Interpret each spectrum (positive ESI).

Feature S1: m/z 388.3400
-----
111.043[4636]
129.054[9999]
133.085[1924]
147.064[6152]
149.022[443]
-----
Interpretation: Likely Di(2-ethylhexyl) adipate, CCCCC(CC)COC(=O)CCCCC(=O)OCC(CC)CCCC (C22H42O4, [M+NH4]+). Likely class: Fatty Acyls. Confidence 0.75. Retention time: 507 s.
Ranked candidates for C22H42O4 [M+NH4]+: Di(2-ethylhexyl) adipate, CCCCC(CC)COC(=O)CCCCC(=O)OCC(CC)CCCC 75%; other 25%
Assigned peaks: m/z 111.043 C6H7O2+; m/z 129.054 C6H9O3+; m/z 147.064 C6H11O4+

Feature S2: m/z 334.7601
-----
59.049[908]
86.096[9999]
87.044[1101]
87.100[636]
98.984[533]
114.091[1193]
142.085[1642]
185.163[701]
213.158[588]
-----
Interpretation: By mass alone: 114.091 C6H12NO+, 87.044 C4H7O2+, 86.096 C5H12N+. Possible markers: 86.096 (leucine or isoleucine immonium). Retention time: 551 s.

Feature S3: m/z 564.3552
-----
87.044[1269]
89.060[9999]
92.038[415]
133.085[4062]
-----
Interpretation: [M+NH4]+ of C24H50O13; best candidate, uncertain: dodecaethylene glycol, OCCOCCOCCOCCOCCOCCOCCOCCOCCOCCOCCOCCO. Likely class: Organooxygen compounds. Confidence 0.65. Retention time: 547 s.
Ranked candidates for C24H50O13 [M+NH4]+: dodecaethylene glycol, OCCOCCOCCOCCOCCOCCOCCOCCOCCOCCOCCOCCO 65%; other 35%
Assigned peaks: m/z 87.044 C4H7O2+; m/z 89.060 C4H9O2+; m/z 133.085 C6H13O3+

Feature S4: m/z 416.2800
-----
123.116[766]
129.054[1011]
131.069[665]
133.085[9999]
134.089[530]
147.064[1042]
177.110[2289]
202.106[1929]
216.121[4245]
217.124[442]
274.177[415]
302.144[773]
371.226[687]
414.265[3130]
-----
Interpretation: By mass alone: 133.085 C6H13O3+, 129.054 C6H9O3+, 123.116 C9H15+. Possible markers: 133.085 (polyethylene glycol unit). Retention time: 530 s.

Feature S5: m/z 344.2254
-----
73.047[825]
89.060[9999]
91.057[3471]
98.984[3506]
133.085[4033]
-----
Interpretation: Likely heptaethylene glycol, OCCOCCOCCOCCOCCOCCOCCO (C14H30O8, [M+NH4]+). A better scan would help confirm this. Confidence 0.79. Retention time: 506 s.
Ranked candidates for C14H30O8 [M+NH4]+: heptaethylene glycol, OCCOCCOCCOCCOCCOCCOCCO 79%; other 21%
Assigned peaks: m/z 89.060 C4H9O2+ (piece *CCOCCO); m/z 133.085 C6H13O3+ (piece *CCOCCOCCO)

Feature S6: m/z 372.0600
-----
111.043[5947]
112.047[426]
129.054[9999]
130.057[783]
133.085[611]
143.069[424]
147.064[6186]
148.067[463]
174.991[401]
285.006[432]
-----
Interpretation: By mass alone: 133.085 C6H13O3+, 129.054 C6H9O3+, 111.043 C6H7O2+. Retention time: 522 s.

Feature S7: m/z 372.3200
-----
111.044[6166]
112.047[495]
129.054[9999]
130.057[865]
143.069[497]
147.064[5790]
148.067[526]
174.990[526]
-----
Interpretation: By mass alone: 129.054 C6H9O3+, 111.044 C6H7O2+. Retention time: 539 s.

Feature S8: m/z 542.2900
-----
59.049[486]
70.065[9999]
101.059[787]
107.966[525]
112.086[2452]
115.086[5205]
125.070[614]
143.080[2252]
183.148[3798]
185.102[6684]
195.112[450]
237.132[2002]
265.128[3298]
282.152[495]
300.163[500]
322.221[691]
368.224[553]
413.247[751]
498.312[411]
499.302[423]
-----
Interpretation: By mass alone: 143.080 C6H11N2O2+, 125.070 C6H9N2O+, 115.086 C5H11N2O+, 112.086 C5H10N3+, 101.059 C5H9O2+, 70.065 C4H8N+. Possible markers: 70.065 (proline immonium). Retention time: 539 s.

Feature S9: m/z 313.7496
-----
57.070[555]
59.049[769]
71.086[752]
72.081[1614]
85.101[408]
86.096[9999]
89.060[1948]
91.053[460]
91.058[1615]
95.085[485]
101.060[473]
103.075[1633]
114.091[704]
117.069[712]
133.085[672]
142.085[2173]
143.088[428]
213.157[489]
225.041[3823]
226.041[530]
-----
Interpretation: By mass alone: 103.075 C5H11O2+, 89.060 C4H9O2+, 86.096 C5H12N+, 72.081 C4H10N+, 71.086 C5H11+, 57.070 C4H9+. Possible markers: 89.060 (polyethylene glycol unit), 86.096 (leucine or isoleucine immonium). Retention time: 540 s.

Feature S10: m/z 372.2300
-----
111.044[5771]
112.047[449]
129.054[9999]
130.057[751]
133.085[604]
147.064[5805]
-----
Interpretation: By mass alone: 133.085 C6H13O3+, 129.054 C6H9O3+, 111.044 C6H7O2+. Retention time: 538 s.

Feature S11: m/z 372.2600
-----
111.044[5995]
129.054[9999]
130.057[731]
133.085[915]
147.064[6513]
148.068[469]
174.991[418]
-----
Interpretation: By mass alone: 133.085 C6H13O3+, 129.054 C6H9O3+, 111.044 C6H7O2+. Retention time: 526 s.

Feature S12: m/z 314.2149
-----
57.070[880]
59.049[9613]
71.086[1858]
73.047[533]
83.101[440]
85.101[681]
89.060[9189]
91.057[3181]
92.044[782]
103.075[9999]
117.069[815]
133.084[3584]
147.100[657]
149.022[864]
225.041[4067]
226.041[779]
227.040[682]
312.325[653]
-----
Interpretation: [M+NH4]+ of C13H28O7; best candidate, uncertain: hexaethylene glycol monomethyl ether, COCCOCCOCCOCCOCCOCCO. Likely class: Organooxygen compounds. Confidence 0.69. Retention time: 551 s.
Ranked candidates for C13H28O7 [M+NH4]+: hexaethylene glycol monomethyl ether, COCCOCCOCCOCCOCCOCCO 69%; other 31%
Assigned peaks: m/z 57.070 C4H9+; m/z 59.049 C3H7O+; m/z 71.086 C5H11+; m/z 85.101 C6H13+; m/z 89.060 C4H9O2+; m/z 103.075 C5H11O2+; m/z 117.069 C9H9+ (C4H23NO7 lost); m/z 133.084 C6H13O3+ (C7H19NO4 lost); m/z 147.100 C7H15O3+ (C6H17NO4 lost)

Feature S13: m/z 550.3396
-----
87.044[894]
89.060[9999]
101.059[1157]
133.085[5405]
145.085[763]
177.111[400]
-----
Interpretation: Tentatively OCCOCCOCCOCC(COCCOCCO)(COCCOCCO)COCCOCCO or a related isomer (C23H48O13, [M+NH4]+). Confidence 0.51. Retention time: 542 s.
Assigned peaks: m/z 87.044 C4H7O2+; m/z 89.060 C4H9O2+; m/z 101.059 C5H9O2+; m/z 133.085 C6H13O3+; m/z 145.085 C7H13O3+; m/z 177.111 C8H17O4+

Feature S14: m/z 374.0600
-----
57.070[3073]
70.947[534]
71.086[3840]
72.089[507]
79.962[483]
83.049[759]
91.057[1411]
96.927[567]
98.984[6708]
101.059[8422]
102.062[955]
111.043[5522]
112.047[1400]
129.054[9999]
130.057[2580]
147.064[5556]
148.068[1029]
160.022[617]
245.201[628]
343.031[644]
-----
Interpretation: By mass alone: 129.054 C6H9O3+, 111.043 C6H7O2+, 101.059 C5H9O2+, 83.049 C5H7O+, 71.086 C5H11+. Retention time: 500 s.

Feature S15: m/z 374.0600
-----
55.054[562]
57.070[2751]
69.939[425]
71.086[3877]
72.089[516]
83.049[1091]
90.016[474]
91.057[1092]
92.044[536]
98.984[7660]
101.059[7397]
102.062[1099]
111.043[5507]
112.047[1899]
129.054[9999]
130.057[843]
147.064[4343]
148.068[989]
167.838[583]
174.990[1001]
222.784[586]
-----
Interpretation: By mass alone: 129.054 C6H9O3+, 111.043 C6H7O2+, 101.059 C5H9O2+, 83.049 C5H7O+, 71.086 C5H11+, 55.054 C4H7+. Retention time: 476 s.

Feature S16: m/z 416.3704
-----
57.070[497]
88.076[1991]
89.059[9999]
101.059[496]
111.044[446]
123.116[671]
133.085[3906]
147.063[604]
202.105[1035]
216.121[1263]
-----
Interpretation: Best ion formula, uncertain: C24H50NO4+. Confidence 0.83. Retention time: 530 s.
Assigned peaks: m/z 57.070 C4H9+; m/z 88.076 C4H10NO+; m/z 101.059 C5H9O2+; m/z 111.044 C6H7O2+; m/z 123.116 C9H15+; m/z 147.063 C6H11O4+

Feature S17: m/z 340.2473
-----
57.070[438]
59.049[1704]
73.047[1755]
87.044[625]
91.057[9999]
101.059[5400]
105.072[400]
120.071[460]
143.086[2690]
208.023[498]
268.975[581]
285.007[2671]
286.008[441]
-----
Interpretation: By mass alone: 101.059 C5H9O2+, 87.044 C4H7O2+. Retention time: 502 s.

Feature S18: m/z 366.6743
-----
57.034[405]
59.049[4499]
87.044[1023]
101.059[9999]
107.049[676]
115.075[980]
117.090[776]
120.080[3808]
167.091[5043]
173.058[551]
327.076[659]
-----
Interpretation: By mass alone: 120.080 C8H10N+, 117.090 C6H13O2+, 115.075 C6H11O2+, 107.049 C7H7O+, 101.059 C5H9O2+, 87.044 C4H7O2+, 59.049 C3H7O+. Possible markers: 120.080 (phenylalanine immonium). Retention time: 527 s.

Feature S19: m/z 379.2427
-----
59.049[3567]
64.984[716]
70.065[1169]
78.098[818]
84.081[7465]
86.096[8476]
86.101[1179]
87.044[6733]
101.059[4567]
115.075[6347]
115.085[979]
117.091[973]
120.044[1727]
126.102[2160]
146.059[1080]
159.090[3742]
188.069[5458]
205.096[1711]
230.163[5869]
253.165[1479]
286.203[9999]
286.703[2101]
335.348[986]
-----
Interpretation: By mass alone: 159.090 C10H11N2+, 126.102 C6H12N3+, 117.091 C6H13O2+, 115.085 C5H11N2O+, 115.075 C6H11O2+, 101.059 C5H9O2+, 87.044 C4H7O2+, 86.096 C5H12N+, 84.081 C5H10N+, 70.065 C4H8N+, 59.049 C3H7O+. Possible markers: 159.090 (tryptophan immonium), 86.096 (leucine or isoleucine immonium), 84.081 (lysine or pipecolate immonium). Retention time: 540 s.

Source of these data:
Source: Theonella swinhoei
Instrument: Q Exactive
Strain: yellow chemotype
Data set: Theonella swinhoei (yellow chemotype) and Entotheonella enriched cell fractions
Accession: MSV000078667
